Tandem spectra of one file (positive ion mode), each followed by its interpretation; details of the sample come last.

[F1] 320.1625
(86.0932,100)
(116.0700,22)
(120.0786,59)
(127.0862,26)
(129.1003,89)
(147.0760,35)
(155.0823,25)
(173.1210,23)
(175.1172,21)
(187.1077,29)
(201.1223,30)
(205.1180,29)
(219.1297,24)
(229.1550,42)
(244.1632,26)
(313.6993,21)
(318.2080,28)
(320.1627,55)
Best ion formula, uncertain: C13H26N3O4S+. Elutes at 2.4 min.

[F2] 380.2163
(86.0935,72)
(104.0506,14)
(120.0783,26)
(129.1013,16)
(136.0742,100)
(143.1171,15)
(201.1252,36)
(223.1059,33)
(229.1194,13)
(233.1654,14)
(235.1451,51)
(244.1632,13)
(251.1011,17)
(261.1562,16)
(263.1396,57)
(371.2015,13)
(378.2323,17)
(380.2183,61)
Best ion formula, uncertain: C19H30N3O5+. This scan alone may not settle the call. (p = 0.80). Elutes at 2.4 min.
Candidates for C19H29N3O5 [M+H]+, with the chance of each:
- Leu-Phe-Thr, CC(C)CC(N)C(=O)NC(Cc1ccccc1)C(=O)NC(C(=O)O)C(C)O: 0.05
- Phe-Ile-Thr, CCC(C)C(NC(=O)C(N)Cc1ccccc1)C(=O)NC(C(=O)O)C(C)O: 0.05
- Phe-Leu-Thr, CC(C)CC(NC(=O)C(N)Cc1ccccc1)C(=O)NC(C(=O)O)C(C)O: 0.04
- Ile-Phe-Thr, CCC(C)C(N)C(=O)NC(Cc1ccccc1)C(=O)NC(C(=O)O)C(C)O: 0.03
- not listed: 0.83
Peaks:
- 129.1013 C6H13N2O+
- 136.0742 C8H10NO+
- 143.1171 C7H15N2O+
- 201.1252 C12H15N3+•
- 223.1059 C11H15N2O3+ (C8H15NO2 lost)
- 229.1194 C13H15N3O+•
- 251.1011 C12H15N2O4+ (C7H15NO lost)
- 263.1396 C17H17N3+•
- 380.2183 precursor

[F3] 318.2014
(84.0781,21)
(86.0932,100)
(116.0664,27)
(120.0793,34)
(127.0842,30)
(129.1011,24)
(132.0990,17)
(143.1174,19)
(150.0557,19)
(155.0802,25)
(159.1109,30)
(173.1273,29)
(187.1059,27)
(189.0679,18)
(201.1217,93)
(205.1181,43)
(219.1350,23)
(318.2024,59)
Best ion formula, uncertain: C14H28N3O5+. This scan alone may not settle the call. Elutes at 2.3 min.

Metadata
Organism: Mus musculus
Instrument: maXis
Preparation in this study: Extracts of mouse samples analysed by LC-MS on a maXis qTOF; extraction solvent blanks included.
Genotype: Iga knockout
Model: MUP-uPA
Title: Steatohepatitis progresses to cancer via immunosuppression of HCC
Tags: HCC, NAFLD, NASH
